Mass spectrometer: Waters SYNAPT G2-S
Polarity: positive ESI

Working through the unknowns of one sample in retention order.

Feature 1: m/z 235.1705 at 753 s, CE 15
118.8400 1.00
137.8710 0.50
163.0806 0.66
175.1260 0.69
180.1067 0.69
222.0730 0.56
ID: Ion formula probably C15H23O2+. A better scan would help confirm this. Some main peaks are unassigned, so the spectrum may be mixed. The spectrum may be mixed.

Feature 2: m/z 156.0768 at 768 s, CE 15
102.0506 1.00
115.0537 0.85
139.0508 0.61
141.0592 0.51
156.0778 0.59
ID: Ion formula probably C6H10N3O2+. Some main peaks are unassigned, so the spectrum may be mixed. The spectrum may be mixed.

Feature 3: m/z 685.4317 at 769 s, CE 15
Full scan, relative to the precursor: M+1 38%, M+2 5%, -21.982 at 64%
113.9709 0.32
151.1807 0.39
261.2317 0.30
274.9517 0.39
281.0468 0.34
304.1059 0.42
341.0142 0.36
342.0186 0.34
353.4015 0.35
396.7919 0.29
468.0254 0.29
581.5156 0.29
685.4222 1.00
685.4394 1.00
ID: Ion formula probably C42H63NaO4P+. Another ion of the same compound would help confirm this. Some main peaks are unassigned, so the spectrum may be mixed.
